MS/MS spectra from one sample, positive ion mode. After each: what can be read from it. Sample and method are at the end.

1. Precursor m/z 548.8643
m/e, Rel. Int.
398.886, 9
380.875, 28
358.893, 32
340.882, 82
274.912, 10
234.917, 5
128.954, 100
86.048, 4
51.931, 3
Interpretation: Reads as inorganic or metal-containing ion. (p = 0.80). Retention time: 1010 s. CE 35.

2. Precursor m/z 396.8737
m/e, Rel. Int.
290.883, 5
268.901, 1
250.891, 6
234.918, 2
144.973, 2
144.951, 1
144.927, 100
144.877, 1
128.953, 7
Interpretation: Reads as inorganic or metal-containing ion. (p = 0.80). Retention time: 1010 s. CE 35.

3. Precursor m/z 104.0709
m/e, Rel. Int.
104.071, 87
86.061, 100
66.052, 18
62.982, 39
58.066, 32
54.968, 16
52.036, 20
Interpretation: Best ion formula, uncertain: C4H10NO2+. This scan alone may not settle the call. (p = 0.88). Retention time: 1013 s. CE 35.
Structure candidates for C4H9NO2 [M+H]+, most likely first: 2-(dimethylamino)-2-hydroxyacetaldehyde, CN(C)C(O)C=O, p=0.08; 1-amino-1-hydroxybutan-2-one, CCC(=O)C(N)O, p=0.05; N-Ethylglycine, CCNCC(=O)O, p=0.03; something else, p=0.84

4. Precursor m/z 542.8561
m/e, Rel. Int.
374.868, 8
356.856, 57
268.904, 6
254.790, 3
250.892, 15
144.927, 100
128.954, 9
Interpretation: Reads as inorganic or metal-containing ion. (p = 0.80). Retention time: 1014 s. CE 35.

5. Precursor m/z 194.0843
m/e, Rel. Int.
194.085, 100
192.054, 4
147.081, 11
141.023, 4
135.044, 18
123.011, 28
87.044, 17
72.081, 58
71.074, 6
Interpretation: Assigned ions: 123.011 C3H7O3S+, 87.044 C4H7O2+, 72.081 C4H10N+. Best ion formula, uncertain: C7H16NO3S+. (p = 0.77). Retention time: 1017 s. CE 35.

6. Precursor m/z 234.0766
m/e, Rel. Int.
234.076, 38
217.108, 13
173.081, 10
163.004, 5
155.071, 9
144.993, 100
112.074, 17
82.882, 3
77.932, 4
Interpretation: Main product ions: 163.004 C3H8NaO4S+, 144.993 C3H6NaO3S+, 112.074 C4H11NNaO+. [M+Na]+ of C7H17NO4S; best candidate, uncertain: C[N+](C)(CCO)CCCS(=O)(=O)[O-]. (p = 0.59). Retention time: 1020 s. CE 35.
Structure candidates for C7H17NO4S [M+Na]+, most likely first: C[N+](C)(CCO)CCCS(=O)(=O)[O-], p=0.59; something else, p=0.41

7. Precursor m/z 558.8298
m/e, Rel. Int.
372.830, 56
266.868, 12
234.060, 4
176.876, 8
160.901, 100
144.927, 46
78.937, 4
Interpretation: Reads as inorganic or metal-containing ion. (p = 0.80). Retention time: 1021 s. CE 35.

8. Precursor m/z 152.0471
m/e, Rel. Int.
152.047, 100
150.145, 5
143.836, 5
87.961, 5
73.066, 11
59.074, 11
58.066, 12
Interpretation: Ion C6H11KNO+, likely [M+K]+ of C6H11NO; structure open. This ion alone may not settle the call. (p = 0.70). Retention time: 1028 s. CE 35.

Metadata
Organism or sample type: Mus musculus
Mass spectrometer: Thermo Q Exactive Orbitrap
Sample: genotype: wild type dam; material: fetal brain; treatment: 13C-glucose infusion of dam for 3 hours; health: normal pregnancy (euglycemic); time: embryonic day 10; chromatography: HILIC; SeQuant ZIC-HILIC (150 x 2.1mm,5um)
Study: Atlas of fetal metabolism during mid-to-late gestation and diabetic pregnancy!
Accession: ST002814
